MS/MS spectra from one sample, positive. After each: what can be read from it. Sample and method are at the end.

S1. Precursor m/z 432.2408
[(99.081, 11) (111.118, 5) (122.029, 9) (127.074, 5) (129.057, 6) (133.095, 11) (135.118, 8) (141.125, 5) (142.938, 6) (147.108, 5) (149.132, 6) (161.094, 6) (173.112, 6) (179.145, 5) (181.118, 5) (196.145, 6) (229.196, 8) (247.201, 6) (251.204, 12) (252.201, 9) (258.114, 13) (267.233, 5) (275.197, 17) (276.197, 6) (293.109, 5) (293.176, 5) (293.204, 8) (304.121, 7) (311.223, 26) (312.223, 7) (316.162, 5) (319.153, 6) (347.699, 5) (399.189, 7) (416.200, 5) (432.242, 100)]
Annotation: Low-mass fragments fit 135.118 C10H15+, 111.118 C8H15+. Formula: undetermined. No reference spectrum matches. tR 229 s.

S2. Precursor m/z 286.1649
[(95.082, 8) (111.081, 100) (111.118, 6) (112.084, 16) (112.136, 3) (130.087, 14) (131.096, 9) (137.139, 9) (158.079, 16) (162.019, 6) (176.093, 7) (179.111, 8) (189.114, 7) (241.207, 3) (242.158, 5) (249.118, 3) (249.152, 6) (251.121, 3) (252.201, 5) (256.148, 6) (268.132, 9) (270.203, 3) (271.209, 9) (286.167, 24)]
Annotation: Low-mass fragments fit 111.118 C8H15+. Candidate ion formulas, none certain: C14H24NO5+, score 0.16. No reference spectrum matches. tR 244 s.

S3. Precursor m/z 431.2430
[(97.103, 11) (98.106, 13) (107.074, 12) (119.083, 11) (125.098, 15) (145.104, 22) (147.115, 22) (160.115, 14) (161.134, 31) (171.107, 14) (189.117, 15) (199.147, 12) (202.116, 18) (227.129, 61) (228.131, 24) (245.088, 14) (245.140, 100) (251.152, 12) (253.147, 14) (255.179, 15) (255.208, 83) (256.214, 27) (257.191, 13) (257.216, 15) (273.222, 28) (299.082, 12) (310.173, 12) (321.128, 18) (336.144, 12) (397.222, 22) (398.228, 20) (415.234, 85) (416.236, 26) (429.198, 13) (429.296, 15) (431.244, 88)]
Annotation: Precursor loses C6H8O6 to 255.208. Low-mass fragments fit 97.103 C7H13+. Formula: undetermined. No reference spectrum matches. tR 261 s.

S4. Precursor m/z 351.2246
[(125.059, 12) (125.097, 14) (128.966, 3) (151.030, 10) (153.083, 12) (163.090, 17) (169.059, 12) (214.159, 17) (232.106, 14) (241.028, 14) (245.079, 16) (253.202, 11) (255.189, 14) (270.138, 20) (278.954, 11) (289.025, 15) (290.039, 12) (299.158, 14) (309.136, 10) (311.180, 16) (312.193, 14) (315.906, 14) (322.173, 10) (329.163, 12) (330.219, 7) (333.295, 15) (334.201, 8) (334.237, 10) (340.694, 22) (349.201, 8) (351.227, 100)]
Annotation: Tentative composition C17H32N2NaO4+. Another ion of the same compound would help confirm this. Much of the strong signal is not assigned to this ion. tR 288 s.

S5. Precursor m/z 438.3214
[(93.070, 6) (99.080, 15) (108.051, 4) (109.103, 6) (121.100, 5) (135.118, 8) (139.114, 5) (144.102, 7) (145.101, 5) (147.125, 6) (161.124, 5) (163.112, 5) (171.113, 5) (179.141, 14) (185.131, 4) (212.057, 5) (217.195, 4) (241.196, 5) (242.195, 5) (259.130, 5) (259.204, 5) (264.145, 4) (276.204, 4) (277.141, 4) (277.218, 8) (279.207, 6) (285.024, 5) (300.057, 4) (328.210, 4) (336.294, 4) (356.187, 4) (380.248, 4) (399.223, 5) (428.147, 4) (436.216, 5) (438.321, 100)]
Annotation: Tentative composition C25H44NO5+. tR 296 s.
Peaks: 93.070 C7H9+ | 99.080 C6H11O+ | 109.103 C8H13+ | 121.100 C9H13+ | 135.118 C10H15+ | 139.114 C9H15O+ | 144.102 C7H14NO2+ | 145.101 C11H13+ | 163.112 C11H15O+ | 179.141 C12H19O+ | 185.131 C14H17+ | 212.057 C9H10NO5+ | 217.195 C16H25+ | 259.204 C18H27O+ | 277.218 C18H29O2+ | 328.210 C17H30NO5+ | 336.294 C21H38NO2+ | 438.321 C25H44NO5+ (precursor)

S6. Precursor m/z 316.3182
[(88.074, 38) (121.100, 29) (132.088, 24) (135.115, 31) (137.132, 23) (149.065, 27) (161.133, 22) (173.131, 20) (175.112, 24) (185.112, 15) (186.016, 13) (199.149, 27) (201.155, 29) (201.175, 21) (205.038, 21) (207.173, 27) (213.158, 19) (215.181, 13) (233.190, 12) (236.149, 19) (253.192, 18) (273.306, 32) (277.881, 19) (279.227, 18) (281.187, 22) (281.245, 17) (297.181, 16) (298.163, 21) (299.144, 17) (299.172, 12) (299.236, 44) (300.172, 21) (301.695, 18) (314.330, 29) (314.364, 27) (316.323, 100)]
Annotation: Tentative composition C19H42NO2+. A better scan would help confirm this. Much of the strong signal is not assigned to this ion. tR 333 s.

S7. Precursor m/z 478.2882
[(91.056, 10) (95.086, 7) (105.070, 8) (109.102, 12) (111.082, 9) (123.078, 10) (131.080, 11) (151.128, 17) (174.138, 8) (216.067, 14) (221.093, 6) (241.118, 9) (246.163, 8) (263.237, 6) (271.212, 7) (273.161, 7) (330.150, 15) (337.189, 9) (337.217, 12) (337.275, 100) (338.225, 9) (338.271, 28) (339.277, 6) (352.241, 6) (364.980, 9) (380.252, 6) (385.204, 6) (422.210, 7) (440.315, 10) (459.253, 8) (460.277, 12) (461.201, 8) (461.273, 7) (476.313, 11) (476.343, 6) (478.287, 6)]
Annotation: Tentatively the lipid LPE 18:2 (C23H44NO7P, [M+H]+). tR 333 s.
Peaks: 91.056 C7H7+ | 95.086 C7H11+ | 105.070 C8H9+ | 109.102 C8H13+ | 111.082 C7H11O+ | 216.067 C12H10NO3+ | 221.093 C9H18O4P+ | 241.118 C9H22O5P+ | 263.237 C18H31O+ | 273.161 C14H26O3P+ | 337.217 C16H34O5P+ | 337.275 C21H37O3+ | 338.271 C20H36NO3+ | 380.252 C18H39NO5P+ | 460.277 C23H43NO6P+

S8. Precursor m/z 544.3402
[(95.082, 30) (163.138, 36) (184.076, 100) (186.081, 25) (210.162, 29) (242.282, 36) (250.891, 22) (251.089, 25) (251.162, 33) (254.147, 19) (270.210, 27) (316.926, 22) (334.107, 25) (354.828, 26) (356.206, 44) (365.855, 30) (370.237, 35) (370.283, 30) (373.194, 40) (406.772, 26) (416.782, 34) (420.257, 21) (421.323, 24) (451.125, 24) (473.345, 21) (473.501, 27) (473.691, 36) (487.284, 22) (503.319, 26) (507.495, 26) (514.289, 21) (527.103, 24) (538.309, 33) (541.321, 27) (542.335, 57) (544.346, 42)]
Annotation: Tentative composition C28H51NO7P+. tR 338 s.

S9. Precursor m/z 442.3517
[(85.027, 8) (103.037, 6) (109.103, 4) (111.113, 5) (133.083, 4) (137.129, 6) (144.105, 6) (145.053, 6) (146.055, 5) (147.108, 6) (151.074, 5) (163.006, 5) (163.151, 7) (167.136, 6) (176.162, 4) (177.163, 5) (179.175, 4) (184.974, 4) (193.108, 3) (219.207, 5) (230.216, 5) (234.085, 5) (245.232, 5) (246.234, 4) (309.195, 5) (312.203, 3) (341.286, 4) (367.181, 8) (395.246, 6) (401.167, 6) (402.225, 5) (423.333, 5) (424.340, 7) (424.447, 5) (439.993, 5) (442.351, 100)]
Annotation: Precursor loses H2O to 424.340. Low-mass fragments fit 109.103 C8H13+. Formula: undetermined. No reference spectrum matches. tR 343 s.

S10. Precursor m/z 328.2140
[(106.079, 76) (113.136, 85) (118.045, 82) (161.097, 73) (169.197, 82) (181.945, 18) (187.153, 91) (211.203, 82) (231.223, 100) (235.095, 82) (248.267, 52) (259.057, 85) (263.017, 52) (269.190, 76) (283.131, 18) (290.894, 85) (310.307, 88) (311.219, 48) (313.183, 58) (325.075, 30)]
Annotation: Tentative composition C14H34NO5S+. Another ion of the same compound would help confirm this. tR 355 s.

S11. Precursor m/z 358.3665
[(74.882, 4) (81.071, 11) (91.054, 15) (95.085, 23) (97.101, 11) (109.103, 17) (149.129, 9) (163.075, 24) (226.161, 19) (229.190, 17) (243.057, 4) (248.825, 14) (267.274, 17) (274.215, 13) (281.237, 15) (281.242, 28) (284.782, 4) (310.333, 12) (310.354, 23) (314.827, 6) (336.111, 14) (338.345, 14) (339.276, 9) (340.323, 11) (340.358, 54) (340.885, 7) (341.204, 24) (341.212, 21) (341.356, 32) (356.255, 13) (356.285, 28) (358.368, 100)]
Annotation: Tentative composition C22H48NO2+. Much of the strong signal is not assigned to this ion. tR 405 s.

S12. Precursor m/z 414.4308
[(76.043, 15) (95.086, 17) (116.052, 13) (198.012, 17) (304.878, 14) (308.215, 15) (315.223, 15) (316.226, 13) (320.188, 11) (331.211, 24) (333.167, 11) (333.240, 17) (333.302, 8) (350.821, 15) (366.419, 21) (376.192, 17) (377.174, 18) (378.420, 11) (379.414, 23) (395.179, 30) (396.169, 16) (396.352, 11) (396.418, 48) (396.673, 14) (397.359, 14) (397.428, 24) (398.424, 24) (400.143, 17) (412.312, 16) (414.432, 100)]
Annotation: Tentative composition C26H56NO2+. Much of the strong signal is not assigned to this ion. tR 405 s.

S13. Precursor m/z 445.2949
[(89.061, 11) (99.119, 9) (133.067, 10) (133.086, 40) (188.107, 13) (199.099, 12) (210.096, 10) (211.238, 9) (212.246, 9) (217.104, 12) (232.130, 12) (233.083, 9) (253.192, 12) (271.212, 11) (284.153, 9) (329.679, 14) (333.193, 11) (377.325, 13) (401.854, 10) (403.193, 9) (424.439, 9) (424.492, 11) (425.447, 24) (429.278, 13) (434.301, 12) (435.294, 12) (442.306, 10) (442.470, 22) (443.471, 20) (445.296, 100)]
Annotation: Low-mass fragments fit 99.119 C7H15+, 89.061 C4H9O2+. Possible markers: 89.061 (polyethylene glycol unit). Formula: undetermined. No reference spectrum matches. tR 448 s.

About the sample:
Source: Homo sapiens
MS platform: maXis
This injection: material: skin swab, armpit; clinical group: healthy; method: reverse phase C18, positive ESI, Maxis Impact II; time: Week 8
Title: Lululemon clothes study
